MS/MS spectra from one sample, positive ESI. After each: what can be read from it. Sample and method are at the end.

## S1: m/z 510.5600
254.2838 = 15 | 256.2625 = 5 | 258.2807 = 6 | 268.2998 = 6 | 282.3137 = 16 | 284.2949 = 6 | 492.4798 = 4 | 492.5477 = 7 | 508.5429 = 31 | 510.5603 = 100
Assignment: Ion formula C34H72NO+; adduct and structure open. Confidence 0.97. Retention 12.6 min.
Fragment ions: 510.5603 C34H72NO+ (precursor) | 492.5477 C34H70N+ (loss of H2O) | 284.2949 C18H38NO+ | 282.3137 C19H40N+ | 268.2998 C18H38N+ | 258.2807 C16H36NO+ | 256.2625 C16H34NO+ | 254.2838 C17H36N+
Chance of each structure for C34H71NO [M+H]+: CCCCCCCCCCCCCCCCCC[NH+]([O-])CCCCCCCCCCCCCCCC (in silico) (14%) | N-ethyl-N-hexadecylhexadecan-1-amine oxide, CCCCCCCCCCCCCCCC[N+]([O-])(CC)CCCCCCCCCCCCCCCC (3%) | not listed (83%)

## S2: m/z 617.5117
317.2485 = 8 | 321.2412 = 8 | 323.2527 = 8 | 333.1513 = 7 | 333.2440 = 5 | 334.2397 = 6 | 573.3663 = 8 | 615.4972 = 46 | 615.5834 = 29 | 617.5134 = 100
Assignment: Ion formula C37H70NaO5+; adduct and structure open. A better scan would help confirm this. Retention 13.5 min.

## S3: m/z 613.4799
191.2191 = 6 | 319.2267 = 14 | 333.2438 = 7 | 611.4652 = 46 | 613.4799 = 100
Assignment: Best ion formula, uncertain: C39H65O5+. A better scan would help confirm this. Retention 12.6 min.

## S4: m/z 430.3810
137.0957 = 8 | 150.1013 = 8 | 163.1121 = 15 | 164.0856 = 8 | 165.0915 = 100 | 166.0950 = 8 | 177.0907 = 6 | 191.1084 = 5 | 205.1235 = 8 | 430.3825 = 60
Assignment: Best ion formula, uncertain: C29H49O2+. The selected precursor is its M+1 isotope peak. Confidence 0.65. Retention 13.1 min.

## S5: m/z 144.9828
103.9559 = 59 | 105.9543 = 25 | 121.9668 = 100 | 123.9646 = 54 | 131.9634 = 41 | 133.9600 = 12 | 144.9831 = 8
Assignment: Reads as inorganic or metal-containing ion. Confidence 0.80. Retention 13.1 min.

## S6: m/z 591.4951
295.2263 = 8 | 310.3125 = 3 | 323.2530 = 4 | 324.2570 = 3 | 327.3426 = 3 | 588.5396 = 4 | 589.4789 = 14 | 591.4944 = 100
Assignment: Best ion formula, uncertain: C35H68NaO5+. A better scan would help confirm this. Retention 13.4 min.

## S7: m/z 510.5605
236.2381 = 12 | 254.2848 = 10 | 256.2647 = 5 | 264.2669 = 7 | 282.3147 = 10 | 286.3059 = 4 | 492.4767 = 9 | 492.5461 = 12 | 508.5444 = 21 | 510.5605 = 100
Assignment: C34H72NO+; most likely C34H71NO as [M+H]+. No structure assigned. Retention 12.7 min.

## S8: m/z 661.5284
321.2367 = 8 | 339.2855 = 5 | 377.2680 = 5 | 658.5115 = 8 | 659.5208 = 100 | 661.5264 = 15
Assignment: Reads as inorganic or metal-containing ion. A better scan would help confirm this. Confidence 0.77. Retention 13.0 min.

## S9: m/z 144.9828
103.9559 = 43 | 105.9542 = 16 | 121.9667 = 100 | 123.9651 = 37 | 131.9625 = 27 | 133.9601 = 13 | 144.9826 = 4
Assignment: Reads as inorganic or metal-containing ion. Confidence 0.80. Retention 12.6 min.

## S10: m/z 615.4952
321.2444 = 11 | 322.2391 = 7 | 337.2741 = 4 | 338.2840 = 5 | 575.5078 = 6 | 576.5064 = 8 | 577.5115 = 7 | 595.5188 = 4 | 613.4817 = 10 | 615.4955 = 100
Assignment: Best ion formula, uncertain: C39H67O5+. A better scan would help confirm this. Retention 12.9 min.

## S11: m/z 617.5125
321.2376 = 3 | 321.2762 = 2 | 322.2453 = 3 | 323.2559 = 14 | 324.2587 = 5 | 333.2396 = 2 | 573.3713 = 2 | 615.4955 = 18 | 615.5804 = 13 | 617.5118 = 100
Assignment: Ion formula C37H70NaO5+; adduct and structure open. A better scan would help confirm this. Retention 13.5 min.

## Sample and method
Source: Homo sapiens
Acquired on: maXis
Study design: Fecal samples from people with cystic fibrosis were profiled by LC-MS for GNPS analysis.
Clinical group: cystic fibrosis
Material: feces
Project: CF Fecal study
Accession: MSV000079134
